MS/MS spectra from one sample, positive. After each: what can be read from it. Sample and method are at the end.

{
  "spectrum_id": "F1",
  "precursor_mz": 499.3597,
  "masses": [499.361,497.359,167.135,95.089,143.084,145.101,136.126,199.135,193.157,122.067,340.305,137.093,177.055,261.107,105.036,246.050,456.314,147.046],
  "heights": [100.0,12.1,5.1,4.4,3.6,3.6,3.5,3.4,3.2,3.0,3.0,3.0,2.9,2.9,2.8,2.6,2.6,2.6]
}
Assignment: Best ion formula, uncertain: C26H52NaO7+. This ion alone may not settle the call. RT 8.8 min.

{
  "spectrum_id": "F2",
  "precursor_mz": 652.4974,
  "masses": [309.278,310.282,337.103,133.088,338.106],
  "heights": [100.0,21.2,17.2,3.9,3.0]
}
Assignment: Tentatively CCCCCCCCC=CCCCCCCCC(=O)OCCOCCOCCOCCOCCOCCOCCOCCO or a related isomer (C34H66O10, [M+NH4]+). RT 8.9 min.
Fragment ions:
309.278 C20H37O2+
Structure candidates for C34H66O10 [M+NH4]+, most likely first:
CCCCCCCCC=CCCCCCCCC(=O)OCCOCCOCCOCCOCCOCCOCCOCCO (0.59)
not listed (0.41)

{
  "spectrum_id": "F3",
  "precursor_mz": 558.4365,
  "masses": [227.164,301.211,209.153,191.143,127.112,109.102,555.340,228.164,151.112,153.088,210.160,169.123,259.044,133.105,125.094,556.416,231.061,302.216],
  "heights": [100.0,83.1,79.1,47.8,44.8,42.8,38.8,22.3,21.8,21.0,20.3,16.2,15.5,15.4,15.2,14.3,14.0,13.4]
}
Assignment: Best ion formula, uncertain: C31H60NO7+. This scan alone may not settle the call. RT 8.9 min.

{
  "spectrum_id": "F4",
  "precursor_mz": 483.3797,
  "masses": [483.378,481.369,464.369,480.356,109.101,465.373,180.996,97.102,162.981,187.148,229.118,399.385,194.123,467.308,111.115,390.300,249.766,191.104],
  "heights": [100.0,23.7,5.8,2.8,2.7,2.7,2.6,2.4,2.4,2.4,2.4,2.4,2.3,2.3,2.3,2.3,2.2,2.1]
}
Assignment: Best ion formula, uncertain: C30H52NaO3+. This scan alone may not settle the call. RT 8.9 min.

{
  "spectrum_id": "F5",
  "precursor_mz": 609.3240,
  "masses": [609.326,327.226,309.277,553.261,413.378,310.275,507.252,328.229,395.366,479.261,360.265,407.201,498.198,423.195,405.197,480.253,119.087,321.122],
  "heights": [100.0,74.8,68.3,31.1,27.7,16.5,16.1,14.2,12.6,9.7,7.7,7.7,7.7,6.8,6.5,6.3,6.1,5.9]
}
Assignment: Losses from the precursor: C4H8 to 553.261. RT 9.0 min.

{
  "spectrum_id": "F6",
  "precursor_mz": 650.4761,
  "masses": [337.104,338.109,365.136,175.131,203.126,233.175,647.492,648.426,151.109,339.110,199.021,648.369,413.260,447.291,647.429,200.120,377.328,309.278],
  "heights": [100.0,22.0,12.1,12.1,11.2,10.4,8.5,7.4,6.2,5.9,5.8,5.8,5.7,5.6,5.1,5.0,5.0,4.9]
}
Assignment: Best ion formula, uncertain: C34H69NO8P+. This scan alone may not settle the call. RT 9.1 min.
Fragment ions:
337.104 C13H22O8P+
309.278 C20H37O2+
175.131 C9H19O3+

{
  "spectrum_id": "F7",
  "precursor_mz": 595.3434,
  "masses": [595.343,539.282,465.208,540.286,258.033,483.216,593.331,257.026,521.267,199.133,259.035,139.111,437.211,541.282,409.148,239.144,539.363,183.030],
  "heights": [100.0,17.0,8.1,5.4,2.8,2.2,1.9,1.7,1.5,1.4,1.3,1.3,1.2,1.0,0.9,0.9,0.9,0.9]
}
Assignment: Losses from the precursor: C4H8 to 539.282. By mass alone: 139.111 C9H15O+. RT 9.2 min.

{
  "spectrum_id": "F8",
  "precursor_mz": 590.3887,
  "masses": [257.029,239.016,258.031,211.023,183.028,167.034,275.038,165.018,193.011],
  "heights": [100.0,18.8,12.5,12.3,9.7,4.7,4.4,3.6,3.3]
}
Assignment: Best ion formula, uncertain: C30H56NO10+. RT 9.2 min.
Fragment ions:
275.038 C10H11O9+
257.029 C10H9O8+
211.023 C9H7O6+
183.028 C8H7O5+
167.034 C8H7O4+

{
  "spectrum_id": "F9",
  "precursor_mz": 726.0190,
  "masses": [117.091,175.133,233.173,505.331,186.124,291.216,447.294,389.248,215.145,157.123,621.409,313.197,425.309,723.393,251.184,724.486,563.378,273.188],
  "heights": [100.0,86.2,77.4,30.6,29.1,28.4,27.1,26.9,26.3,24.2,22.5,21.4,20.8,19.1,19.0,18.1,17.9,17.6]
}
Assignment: By mass alone: 117.091 C6H13O2+. RT 9.2 min.

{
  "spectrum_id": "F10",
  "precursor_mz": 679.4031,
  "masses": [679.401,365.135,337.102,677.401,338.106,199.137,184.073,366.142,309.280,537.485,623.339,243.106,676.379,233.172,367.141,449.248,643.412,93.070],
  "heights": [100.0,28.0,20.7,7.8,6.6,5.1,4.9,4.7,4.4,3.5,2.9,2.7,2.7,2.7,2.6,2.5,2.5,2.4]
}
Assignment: Losses from the precursor: C4H8 to 623.339. By mass alone: 93.070 C7H9+. RT 9.2 min.

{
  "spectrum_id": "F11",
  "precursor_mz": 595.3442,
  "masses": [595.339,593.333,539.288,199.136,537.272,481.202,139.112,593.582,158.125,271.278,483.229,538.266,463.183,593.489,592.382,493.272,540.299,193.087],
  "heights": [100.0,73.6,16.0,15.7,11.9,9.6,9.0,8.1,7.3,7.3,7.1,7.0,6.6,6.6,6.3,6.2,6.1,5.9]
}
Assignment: By mass alone: 139.112 C9H15O+. RT 9.3 min.

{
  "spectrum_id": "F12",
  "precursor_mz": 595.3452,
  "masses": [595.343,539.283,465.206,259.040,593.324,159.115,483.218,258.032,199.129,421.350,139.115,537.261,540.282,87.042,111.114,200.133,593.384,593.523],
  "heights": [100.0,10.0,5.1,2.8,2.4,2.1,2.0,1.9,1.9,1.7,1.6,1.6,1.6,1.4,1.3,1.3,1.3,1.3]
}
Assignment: Losses from the precursor: C4H8 to 539.283. RT 9.3 min.

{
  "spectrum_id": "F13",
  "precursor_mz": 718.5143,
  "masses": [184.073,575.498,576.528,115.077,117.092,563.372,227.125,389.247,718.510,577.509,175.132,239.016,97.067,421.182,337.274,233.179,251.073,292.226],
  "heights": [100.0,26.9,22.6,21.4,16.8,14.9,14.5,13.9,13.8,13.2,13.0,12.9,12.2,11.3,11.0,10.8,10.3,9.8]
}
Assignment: A weak lead: LPC 34:6, C42H74NO7P, [M+H-H2O]+. RT 9.3 min.
Fragment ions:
718.510 C42H73NO6P+ (precursor)
563.372 C32H54NO5P+•
389.247 C27H33O2+
337.274 C21H37O3+
292.226 C18H30NO2+
184.073 C5H15NO4P+
175.132 C9H19O3+

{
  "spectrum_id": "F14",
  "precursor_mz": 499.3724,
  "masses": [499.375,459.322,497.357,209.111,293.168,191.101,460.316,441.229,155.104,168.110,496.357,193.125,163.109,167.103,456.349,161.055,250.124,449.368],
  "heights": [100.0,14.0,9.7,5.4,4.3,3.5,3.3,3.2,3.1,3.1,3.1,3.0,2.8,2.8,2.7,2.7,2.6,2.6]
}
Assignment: Best ion formula, uncertain: C30H52NaO4+. This scan alone may not settle the call. RT 9.4 min.

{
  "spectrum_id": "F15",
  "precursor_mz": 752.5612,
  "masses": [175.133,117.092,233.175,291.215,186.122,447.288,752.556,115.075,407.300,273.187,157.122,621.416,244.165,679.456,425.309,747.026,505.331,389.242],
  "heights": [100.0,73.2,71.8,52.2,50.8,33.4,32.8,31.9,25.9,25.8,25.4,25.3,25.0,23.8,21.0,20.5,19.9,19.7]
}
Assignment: Best ion formula, uncertain: C43H79NO7P+. This scan alone may not settle the call. RT 9.5 min.

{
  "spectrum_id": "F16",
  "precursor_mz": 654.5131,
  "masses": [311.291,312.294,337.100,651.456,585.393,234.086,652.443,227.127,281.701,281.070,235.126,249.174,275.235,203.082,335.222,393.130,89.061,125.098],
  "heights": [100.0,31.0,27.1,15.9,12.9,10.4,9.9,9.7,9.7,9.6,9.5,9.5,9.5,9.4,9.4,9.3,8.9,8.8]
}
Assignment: Best ion formula, uncertain: C34H72NO10+. This scan alone may not settle the call. Some main peaks are unassigned, so the spectrum may be mixed. RT 9.5 min.

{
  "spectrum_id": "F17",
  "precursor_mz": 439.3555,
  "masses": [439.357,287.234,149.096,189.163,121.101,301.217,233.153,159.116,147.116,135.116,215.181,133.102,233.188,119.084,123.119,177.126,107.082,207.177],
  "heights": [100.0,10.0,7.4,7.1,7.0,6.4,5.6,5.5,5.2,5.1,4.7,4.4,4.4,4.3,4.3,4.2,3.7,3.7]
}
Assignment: The ion is C30H47O2+. RT 9.6 min.

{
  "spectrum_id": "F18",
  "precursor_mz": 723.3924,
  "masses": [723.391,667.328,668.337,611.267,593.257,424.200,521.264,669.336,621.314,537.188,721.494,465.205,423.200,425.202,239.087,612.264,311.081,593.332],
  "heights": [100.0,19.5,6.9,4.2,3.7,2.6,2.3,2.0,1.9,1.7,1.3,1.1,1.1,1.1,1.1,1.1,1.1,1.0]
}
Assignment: Best ion formula, uncertain: C38H52N8NaO5+. RT 9.8 min.
Fragment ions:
723.391 C38H52N8NaO5+ (precursor)
668.337 C34H45N8NaO5+•
667.328 C34H44N8NaO5+ (C4H8 lost)
611.267 C30H36N8NaO5+
593.257 C30H34N8NaO4+
465.205 C31H29O4+

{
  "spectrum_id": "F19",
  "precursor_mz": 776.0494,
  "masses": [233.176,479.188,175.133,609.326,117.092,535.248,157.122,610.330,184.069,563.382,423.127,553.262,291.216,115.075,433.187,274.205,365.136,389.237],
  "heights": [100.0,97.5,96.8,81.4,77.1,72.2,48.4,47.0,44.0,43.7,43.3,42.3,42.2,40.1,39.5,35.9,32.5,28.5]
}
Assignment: By mass alone: 157.122 C9H17O2+, 115.075 C6H11O2+. RT 9.8 min.

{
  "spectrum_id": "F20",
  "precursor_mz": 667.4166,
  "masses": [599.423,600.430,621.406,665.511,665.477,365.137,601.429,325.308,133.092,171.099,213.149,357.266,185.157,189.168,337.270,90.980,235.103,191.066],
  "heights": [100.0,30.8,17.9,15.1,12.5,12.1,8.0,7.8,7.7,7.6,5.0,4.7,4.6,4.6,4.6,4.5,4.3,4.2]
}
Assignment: Best ion formula, uncertain: C38H60NaO8+. This scan alone may not settle the call. RT 9.8 min.

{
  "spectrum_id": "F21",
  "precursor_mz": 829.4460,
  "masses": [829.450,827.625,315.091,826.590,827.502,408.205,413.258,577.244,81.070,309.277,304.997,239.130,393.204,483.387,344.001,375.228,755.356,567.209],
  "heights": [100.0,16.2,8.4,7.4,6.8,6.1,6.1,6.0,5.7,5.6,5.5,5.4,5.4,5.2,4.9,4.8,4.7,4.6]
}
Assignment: By mass alone: 81.070 C6H9+. RT 9.8 min.

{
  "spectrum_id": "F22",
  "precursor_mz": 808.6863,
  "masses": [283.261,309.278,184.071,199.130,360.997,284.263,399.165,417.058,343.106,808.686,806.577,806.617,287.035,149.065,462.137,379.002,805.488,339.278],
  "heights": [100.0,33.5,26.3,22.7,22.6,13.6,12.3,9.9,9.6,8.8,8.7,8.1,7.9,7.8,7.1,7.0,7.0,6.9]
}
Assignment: Tentatively CCCCCCCCCCCCCCCC(=O)OCCOCCOCCOCCOCCOCCOCCOCCOCCCCCCCCCCCCC or a related isomer (C45H90O10, [M+NH4]+). This scan alone may not settle the call. RT 9.8 min.
Fragment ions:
808.686 C45H94NO10+ (precursor)
309.278 C20H37O2+
283.261 C18H35O2+
Structure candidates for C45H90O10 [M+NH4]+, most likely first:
CCCCCCCCCCCCCCCC(=O)OCCOCCOCCOCCOCCOCCOCCOCCOCCCCCCCCCCCCC (0.70)
not listed (0.30)

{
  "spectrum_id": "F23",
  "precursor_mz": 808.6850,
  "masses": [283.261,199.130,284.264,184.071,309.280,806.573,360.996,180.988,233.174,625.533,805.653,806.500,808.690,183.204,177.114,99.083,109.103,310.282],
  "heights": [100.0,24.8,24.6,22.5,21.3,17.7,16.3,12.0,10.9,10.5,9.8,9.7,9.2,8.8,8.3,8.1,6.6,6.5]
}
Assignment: Best ion formula, uncertain: C45H94NO10+. This scan alone may not settle the call. RT 9.8 min.

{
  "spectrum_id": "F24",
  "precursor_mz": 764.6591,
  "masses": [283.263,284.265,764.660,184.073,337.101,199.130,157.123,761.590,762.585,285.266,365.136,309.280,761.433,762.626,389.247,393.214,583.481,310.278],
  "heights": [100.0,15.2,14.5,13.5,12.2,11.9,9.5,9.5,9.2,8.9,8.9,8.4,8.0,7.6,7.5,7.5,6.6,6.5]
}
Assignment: Best ion formula, uncertain: C43H90NO9+. This scan alone may not settle the call. RT 9.8 min.
Fragment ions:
764.660 C43H90NO9+ (precursor)
283.263 C18H35O2+
184.073 C9H12O4+•
Structure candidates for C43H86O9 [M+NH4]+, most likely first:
CCCCCCCCCCCCCCCC(=O)OCCOCCOCCOCCOCCOCCOCCOCCCCCCCCCCCCC (0.34)
not listed (0.66)

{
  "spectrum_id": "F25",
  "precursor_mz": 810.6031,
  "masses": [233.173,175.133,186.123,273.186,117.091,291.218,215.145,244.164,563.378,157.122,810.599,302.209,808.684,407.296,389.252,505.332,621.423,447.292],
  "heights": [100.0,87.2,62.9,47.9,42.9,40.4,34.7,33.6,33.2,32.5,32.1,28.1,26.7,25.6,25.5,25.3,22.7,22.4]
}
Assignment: Best ion formula, uncertain: C46H85NO8P+. This scan alone may not settle the call. RT 10.0 min.

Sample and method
Source: Homo sapiens
Acquired on: maXis
Study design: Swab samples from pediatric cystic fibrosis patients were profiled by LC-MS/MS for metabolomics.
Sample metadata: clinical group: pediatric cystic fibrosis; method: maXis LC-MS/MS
Project: Pediatric CF samples
Keywords: Cystic fibrosis, pediatric
Repository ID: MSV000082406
